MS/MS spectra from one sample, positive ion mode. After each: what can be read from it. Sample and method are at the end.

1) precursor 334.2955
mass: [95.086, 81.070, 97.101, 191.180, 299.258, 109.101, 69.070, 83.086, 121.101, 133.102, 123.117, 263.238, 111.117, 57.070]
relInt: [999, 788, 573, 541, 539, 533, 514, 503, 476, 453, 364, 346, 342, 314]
ion: ["C7H11+", "C6H9+", "C7H13+", null, "C18H35O3+ (H2O + NH3 lost)", "C8H13+", "C5H9+", "C6H11+", "C9H13+", "C10H13+", "C9H15+", "C18H31O+ (H9NO3 lost)", "C8H15+", "C4H9+"]
Which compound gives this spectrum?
Likely 9,10-Dihydroxystearic acid, CCCCCCCCC(O)C(O)CCCCCCCC(=O)O or a close isomer (C18H36O4, [M+NH4]+). Class: Fatty Acyls. RT = 5.1 min.
Structure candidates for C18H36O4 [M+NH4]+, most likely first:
47% 9,10-Dihydroxystearic acid, CCCCCCCCC(O)C(O)CCCCCCCC(=O)O
5% 9,18-dihydroxyoctadecanoic acid, O=C(O)CCCCCCCC(O)CCCCCCCCCO
4% 10,11-dihydroxy stearic acid, CCCCCCCC(O)C(O)CCCCCCCCC(=O)O
4% 10,18-dihydroxyoctadecanoic acid, O=C(O)CCCCCCCCC(O)CCCCCCCCO
3% 8,10-dihydroxyoctadecanoic acid, CCCCCCCCC(O)CC(O)CCCCCCC(=O)O
37% none of these

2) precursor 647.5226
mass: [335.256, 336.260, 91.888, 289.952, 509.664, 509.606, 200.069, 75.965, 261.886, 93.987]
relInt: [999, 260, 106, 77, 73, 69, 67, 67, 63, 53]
ion: ["C19H36NaO3+", null, null, null, null, null, null, null, null, null]
Best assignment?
Ion formula probably C38H72NaO6+. Another ion of the same compound would help confirm this. RT = 6.9 min

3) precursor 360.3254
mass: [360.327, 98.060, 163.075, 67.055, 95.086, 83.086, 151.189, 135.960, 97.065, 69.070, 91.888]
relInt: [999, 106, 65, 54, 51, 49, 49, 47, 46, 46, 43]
ion: ["C24H42NO+ (precursor)", "C5H8NO+", null, "C5H7+", "C7H11+", "C6H11+", null, null, "C6H9O+", "C5H9+", null]
What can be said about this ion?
Ion formula probably C24H42NO+. This scan alone may not settle the call. RT = 7.5 min

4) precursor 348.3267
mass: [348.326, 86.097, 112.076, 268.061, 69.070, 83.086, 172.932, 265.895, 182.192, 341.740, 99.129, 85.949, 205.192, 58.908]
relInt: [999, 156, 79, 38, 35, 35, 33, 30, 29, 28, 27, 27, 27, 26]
ion: ["C23H42NO+ (precursor)", "C5H12N+", "C6H10NO+", null, "C5H9+", "C6H11+", null, null, null, null, null, null, null, null]
Which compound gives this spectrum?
Ion formula probably C23H42NO+. RT = 7.5 min

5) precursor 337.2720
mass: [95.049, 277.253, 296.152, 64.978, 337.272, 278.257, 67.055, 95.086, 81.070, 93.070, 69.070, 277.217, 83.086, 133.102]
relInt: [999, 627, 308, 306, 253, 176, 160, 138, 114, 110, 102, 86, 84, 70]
ion: ["C6H7O+", "C19H33O+ (H5NaO2 lost)", null, null, "C19H38NaO3+ (precursor)", null, "C5H7+", "C7H11+", "C6H9+", "C7H9+", "C5H9+", null, "C6H11+", "C10H13+"]
What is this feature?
Ion C19H38NaO3+, likely [M+Na]+ of C19H38O3; structure open. Class: Fatty Acyls. Another ion of the same compound would help confirm this. RT = 6.8 min

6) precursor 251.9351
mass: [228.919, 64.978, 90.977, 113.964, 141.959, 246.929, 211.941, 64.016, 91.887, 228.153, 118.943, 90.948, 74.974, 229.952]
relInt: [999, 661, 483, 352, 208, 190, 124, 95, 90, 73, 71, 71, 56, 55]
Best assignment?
Likely inorganic or metal-containing ion. RT = 8.5 min

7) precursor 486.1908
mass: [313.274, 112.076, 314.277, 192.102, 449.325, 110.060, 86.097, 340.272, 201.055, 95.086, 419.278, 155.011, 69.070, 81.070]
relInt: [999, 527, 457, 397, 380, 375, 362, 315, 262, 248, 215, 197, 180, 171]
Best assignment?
Small ions: 112.076 C6H10NO+, 110.060 C6H8NO+, 95.086 C7H11+, 86.097 C5H12N+, 81.070 C6H9+, 69.070 C5H9+. Commonly read as 86.097 (leucine or isoleucine immonium), though other structures fit. No formula scored well. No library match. RT = 5.5 min

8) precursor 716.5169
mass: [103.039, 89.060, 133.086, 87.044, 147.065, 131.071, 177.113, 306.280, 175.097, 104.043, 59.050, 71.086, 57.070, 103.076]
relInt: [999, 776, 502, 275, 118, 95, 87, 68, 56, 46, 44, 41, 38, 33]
ion: ["C4H7O3+", "C4H9O2+", "C6H13O3+", "C4H7O2+", "C6H11O4+", "C6H11O3+", "C8H17O4+", "C20H36NO+", "C8H15O4+", null, "C3H7O+", "C5H11+", null, null]
What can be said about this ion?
[M+NH4]+ of C35H70O13; a weak lead is CCCCCCCCCCCCCOCCOCCOCCOCCOCCOCCOCCOCCOCCOCCOCC(=O)O or something close to it. Class: Carboxylic acids and derivatives. RT = 6.1 min.
Structure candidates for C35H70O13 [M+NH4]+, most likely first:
57% CCCCCCCCCCCCCOCCOCCOCCOCCOCCOCCOCCOCCOCCOCCOCC(=O)O
43% none of these

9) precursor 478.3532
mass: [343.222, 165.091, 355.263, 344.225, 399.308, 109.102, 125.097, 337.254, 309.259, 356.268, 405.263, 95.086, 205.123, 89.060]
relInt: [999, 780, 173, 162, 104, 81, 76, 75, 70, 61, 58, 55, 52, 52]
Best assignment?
Small ions: 165.091 C10H13O2+, 125.097 C8H13O+, 109.102 C8H13+, 95.086 C7H11+, 89.060 C4H9O2+. No formula scored well. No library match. RT = 6.0 min

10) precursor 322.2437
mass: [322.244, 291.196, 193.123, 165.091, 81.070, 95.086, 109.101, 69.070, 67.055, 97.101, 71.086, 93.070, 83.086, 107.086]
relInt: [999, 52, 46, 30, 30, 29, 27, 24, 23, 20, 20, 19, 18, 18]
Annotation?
Small ions: 109.101 C8H13+, 107.086 C8H11+, 97.101 C7H13+, 95.086 C7H11+, 93.070 C7H9+, 83.086 C6H11+, 81.070 C6H9+, 71.086 C5H11+, 69.070 C5H9+, 67.055 C5H7+. No formula scored well. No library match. RT = 6.1 min

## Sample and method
Sample origin: Homo sapiens
Instrument: Q Exactive
Treatment: vegan diet
Extract: methanol-water (1:1)
Material: feces
Material form: lyophilized
Method: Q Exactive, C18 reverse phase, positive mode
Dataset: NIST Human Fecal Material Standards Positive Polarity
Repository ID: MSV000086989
